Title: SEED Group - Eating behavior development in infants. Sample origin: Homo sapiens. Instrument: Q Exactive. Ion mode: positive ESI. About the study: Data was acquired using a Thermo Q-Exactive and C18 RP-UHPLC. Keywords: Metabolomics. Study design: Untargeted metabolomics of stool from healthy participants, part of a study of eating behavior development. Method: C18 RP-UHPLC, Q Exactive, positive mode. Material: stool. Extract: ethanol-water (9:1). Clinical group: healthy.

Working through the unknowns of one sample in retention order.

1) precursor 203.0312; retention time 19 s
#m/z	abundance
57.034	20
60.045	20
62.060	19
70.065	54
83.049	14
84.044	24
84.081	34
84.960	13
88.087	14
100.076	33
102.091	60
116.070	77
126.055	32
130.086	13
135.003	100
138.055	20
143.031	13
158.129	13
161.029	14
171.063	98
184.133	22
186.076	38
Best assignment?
Small ions: 126.055 C6H8NO2+, 84.044 C4H6NO+, 83.049 C5H7O+, 70.065 C4H8N+, 60.045 C2H6NO+, 57.034 C3H5O+.

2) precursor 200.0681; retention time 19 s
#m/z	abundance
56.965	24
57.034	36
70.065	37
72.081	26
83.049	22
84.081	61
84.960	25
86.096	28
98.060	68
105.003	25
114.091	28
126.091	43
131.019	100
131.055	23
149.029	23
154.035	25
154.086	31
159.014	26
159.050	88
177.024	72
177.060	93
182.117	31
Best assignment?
Best ion formula, uncertain: C7H15KNO3+. This ion alone may not settle the call.

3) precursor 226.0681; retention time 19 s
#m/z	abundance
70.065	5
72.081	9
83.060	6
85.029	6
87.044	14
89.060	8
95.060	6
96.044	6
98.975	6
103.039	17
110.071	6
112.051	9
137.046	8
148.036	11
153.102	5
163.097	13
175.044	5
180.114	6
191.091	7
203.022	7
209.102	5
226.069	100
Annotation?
Best ion formula, uncertain: C8H13NNaO5+. This scan alone may not settle the call.
Assigned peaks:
  226.069: precursor
  148.036: C6H7NNaO2+ loss of C2H6O3
  103.039: C4H7O3+
  96.044: C5H6NO+
  89.060: C4H9O2+
  87.044: C4H7O2+
  85.029: C4H5O2+
  72.081: C4H10N+
  70.065: C4H8N+

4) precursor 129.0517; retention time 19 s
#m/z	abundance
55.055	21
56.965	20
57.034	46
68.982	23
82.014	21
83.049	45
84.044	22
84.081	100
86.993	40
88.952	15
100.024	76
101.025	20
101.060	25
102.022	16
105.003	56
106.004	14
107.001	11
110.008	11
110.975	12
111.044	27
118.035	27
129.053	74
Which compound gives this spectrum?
Small ions: 84.044 C4H6NO+.

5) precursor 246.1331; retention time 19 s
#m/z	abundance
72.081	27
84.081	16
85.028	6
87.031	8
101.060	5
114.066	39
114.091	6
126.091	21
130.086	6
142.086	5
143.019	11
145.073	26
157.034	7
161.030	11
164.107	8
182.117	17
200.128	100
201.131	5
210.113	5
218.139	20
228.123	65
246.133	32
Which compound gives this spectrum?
Ion C11H20NO5+, likely [M+H]+ of C11H19NO5; structure open. Class: Carboxylic acids and derivatives.
Assigned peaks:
  246.133: precursor
  228.123: C11H18NO4+ loss of H2O
  218.139: C10H20NO4+ loss of CO
  210.113: C11H16NO3+ loss of 2 H2O
  200.128: C10H18NO3+ loss of CH2O2
  182.117: C10H16NO2+ loss of CH2O2 + H2O
  164.107: C10H14NO+ loss of CH6O4
  142.086: C7H12NO2+
  130.086: C6H12NO2+
  126.091: C7H12NO+
  114.091: C6H12NO+
  101.060: C5H9O2+
  85.028: C4H5O2+
  84.081: C5H10N+
  72.081: C4H10N+

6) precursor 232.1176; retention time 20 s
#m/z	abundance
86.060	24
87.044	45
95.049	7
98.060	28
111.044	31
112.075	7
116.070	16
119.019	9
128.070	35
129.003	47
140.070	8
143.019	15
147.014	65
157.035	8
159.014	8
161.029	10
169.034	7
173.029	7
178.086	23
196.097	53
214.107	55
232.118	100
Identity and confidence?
The ion is C10H18NO5+.
Assigned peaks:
  232.118: precursor
  214.107: C10H16NO4+ loss of H2O
  196.097: C10H14NO3+ loss of 2 H2O
  178.086: C10H12NO2+ loss of 3 H2O
  140.070: C7H10NO2+ loss of C3H8O3
  128.070: C6H10NO2+
  116.070: C5H10NO2+
  112.075: C6H10NO+
  111.044: C6H7O2+
  98.060: C5H8NO+
  95.049: C6H7O+
  87.044: C4H7O2+
  86.060: C4H8NO+

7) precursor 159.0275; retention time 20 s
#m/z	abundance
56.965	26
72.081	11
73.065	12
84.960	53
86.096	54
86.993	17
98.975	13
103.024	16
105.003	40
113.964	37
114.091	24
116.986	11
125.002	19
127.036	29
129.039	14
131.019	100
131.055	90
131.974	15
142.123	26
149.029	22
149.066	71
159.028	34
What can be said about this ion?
Best ion formula, uncertain: C5H4N4NaO+. This ion alone may not settle the call. Some main peaks are unassigned, so the spectrum may be mixed.

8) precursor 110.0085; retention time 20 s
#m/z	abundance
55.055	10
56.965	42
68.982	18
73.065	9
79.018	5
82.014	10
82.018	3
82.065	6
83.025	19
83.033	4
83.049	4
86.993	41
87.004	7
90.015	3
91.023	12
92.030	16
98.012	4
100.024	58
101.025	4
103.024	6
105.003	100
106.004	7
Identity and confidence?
Likely magnesium adduct ion: MgC3H4NO2+.

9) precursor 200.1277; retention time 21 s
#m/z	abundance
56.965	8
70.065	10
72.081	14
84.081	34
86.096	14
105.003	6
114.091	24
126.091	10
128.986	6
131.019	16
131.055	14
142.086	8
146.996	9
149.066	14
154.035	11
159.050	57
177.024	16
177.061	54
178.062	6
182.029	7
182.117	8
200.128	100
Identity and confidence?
Ion C10H18NO3+, likely [M+H]+ of C10H17NO3; structure open.

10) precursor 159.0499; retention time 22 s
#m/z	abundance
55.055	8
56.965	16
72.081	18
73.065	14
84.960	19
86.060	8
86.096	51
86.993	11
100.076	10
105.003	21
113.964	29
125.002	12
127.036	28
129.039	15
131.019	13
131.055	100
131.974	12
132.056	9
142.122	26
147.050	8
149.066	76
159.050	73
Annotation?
Losses from the precursor: CO to 131.055, C2H4 to 131.019, CH2O to 129.039.

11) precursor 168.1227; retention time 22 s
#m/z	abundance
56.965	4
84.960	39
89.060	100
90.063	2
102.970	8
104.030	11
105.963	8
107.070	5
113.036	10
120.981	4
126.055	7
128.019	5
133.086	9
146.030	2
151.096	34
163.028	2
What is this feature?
[M+NH4]+ of C6H14O4; best candidate, uncertain: Triethylene glycol, OCCOCCOCCO. Class: Organooxygen compounds.
Structure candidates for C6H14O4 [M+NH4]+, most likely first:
  0.69 Triethylene glycol, OCCOCCOCCO
  0.04 1-[1-(1-hydroxyethoxy)ethoxy]ethanol, CC(O)OC(C)OC(C)O
  0.27 other
Assigned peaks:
  151.096: C6H15O4+ loss of NH3
  107.070: C4H11O3+ loss of C2H7NO
  89.060: C4H9O2+ loss of C2H9NO2

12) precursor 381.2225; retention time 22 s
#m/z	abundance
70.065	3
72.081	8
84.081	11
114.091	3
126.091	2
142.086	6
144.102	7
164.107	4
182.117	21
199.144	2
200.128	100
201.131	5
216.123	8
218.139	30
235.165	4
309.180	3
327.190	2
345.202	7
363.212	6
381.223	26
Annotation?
Best ion formula, uncertain: C16H33N2O8+. This ion alone may not settle the call.
Assigned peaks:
  381.223: precursor
  363.212: C16H31N2O7+ loss of H2O
  345.202: C16H29N2O6+ loss of 2 H2O
  218.139: C10H20NO4+
  216.123: C10H18NO4+
  200.128: C10H18NO3+
  182.117: C10H16NO2+
  144.102: C7H14NO2+
  142.086: C7H12NO2+
  84.081: C5H10N+
  72.081: C4H10N+

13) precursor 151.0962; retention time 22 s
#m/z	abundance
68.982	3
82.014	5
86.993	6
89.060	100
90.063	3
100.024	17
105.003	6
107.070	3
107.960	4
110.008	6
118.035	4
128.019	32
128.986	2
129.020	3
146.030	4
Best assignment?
Likely Triethylene glycol, OCCOCCOCCO (C6H14O4, [M+H]+). Class: Organooxygen compounds.
Structure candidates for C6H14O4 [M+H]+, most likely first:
  0.79 Triethylene glycol, OCCOCCOCCO
  0.21 other
Assigned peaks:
  89.060: C4H9O2+ (*CCOCCO)

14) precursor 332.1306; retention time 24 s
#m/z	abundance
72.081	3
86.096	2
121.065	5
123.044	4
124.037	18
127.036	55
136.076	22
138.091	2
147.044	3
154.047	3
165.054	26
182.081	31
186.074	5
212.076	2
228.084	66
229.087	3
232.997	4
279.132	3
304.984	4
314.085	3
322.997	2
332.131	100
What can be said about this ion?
Candidate ion formulas, none certain: C12H23NNaO8+ (score 0.28, explains 85%). Small ions: 136.076 C8H10NO+, 123.044 C7H7O2+, 121.065 C8H9O+.

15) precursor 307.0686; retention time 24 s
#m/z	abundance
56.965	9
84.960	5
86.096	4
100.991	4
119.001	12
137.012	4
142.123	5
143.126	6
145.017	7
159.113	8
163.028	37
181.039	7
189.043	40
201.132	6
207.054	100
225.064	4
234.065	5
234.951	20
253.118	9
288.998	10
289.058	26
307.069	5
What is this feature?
Reads as metal adduct ion.

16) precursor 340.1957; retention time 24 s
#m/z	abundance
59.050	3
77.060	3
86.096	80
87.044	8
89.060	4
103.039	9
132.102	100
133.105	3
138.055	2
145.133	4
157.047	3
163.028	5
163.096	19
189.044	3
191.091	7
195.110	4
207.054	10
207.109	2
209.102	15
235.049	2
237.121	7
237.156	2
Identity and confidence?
Best ion formula, uncertain: C14H30NO8+.
Assigned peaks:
  209.102: C8H17O6+
  191.091: C8H15O5+
  163.096: C7H15O4+
  132.102: C6H14NO2+
  103.039: C4H7O3+
  87.044: C4H7O2+
  86.096: C5H12N+

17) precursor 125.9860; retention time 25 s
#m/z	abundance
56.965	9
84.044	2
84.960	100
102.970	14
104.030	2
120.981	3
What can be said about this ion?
Likely calcium adduct ion: CaC3H4NO2+.

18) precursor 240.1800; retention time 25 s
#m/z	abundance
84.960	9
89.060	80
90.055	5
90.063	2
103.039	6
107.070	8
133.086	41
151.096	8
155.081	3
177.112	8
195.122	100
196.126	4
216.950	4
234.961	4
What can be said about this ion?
Likely 3,6,9,12-Tetraoxatetradecan-1-ol, CCOCCOCCOCCOCCO (C10H22O5, [M+NH4]+).
Structure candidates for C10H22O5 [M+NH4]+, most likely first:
  0.72 3,6,9,12-Tetraoxatetradecan-1-ol, CCOCCOCCOCCOCCO
  0.28 other
Assigned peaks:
  195.122: C8H19O5+ loss of C2H7N
  177.112: C8H17O4+ loss of C2H9NO
  151.096: C6H15O4+ (*OCCOCCOCCO)
  107.070: C4H11O3+ (*OCCOCCO)
  103.039: C4H7O3+
  89.060: C4H9O2+

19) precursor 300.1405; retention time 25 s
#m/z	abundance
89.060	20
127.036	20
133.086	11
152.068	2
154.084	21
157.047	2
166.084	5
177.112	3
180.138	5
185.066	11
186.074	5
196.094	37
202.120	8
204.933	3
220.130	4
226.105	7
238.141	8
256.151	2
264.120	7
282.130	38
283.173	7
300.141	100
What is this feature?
Best ion formula, uncertain: C12H23NNaO6+. This ion alone may not settle the call.
Assigned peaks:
  300.141: precursor
  282.130: C12H21NNaO5+ loss of H2O
  256.151: C11H23NNaO4+ loss of CO2
  238.141: C11H21NNaO3+ loss of CH2O3
  226.105: C9H17NNaO4+ loss of C3H6O2
  220.130: C11H19NNaO2+ loss of CH4O4
  196.094: C8H15NNaO3+
  186.074: C6H13NNaO4+
  180.138: C11H18NO+
  177.112: C8H17O4+
  166.084: C7H13NNaO2+
  157.047: C5H10NaO4+
  154.084: C6H13NNaO2+
  152.068: C6H11NNaO2+
  127.036: C4H8NaO3+
  89.060: C4H9O2+

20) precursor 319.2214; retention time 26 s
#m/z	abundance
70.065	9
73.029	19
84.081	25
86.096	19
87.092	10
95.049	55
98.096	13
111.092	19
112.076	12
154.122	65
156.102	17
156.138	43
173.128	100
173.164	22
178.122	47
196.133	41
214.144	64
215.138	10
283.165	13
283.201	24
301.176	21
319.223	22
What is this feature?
Candidate ion formulas, none certain: C15H31N2O5+ (score 0.19, explains 80%). Losses from the precursor: 2 H2O to 283.201, C6H10O4 to 173.164. Small ions: 173.164 C9H21N2O+, 173.128 C8H17N2O2+, 156.138 C9H18NO+, 156.102 C8H14NO2+, 154.122 C9H16NO+, 112.076 C6H10NO+, 111.092 C6H11N2+, 98.096 C6H12N+, 95.049 C6H7O+, 87.092 C4H11N2+, 86.096 C5H12N+, 84.081 C5H10N+, 73.029 C3H5O2+, 70.065 C4H8N+.

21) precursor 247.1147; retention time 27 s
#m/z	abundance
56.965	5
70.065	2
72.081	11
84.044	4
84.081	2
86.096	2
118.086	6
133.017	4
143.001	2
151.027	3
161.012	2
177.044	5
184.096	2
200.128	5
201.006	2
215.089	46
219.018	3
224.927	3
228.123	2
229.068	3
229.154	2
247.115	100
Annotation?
Best ion formula, uncertain: C9H20NaO6+.
Assigned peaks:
  247.115: precursor
  215.089: C8H16NaO5+ loss of CH4O

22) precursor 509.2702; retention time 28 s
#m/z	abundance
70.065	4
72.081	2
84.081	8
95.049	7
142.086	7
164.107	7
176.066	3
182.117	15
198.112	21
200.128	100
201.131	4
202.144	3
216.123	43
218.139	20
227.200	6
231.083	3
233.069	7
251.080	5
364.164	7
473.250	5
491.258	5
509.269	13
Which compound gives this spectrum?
Small ions: 164.107 C10H14NO+, 142.086 C7H12NO2+, 95.049 C6H7O+, 84.081 C5H10N+.
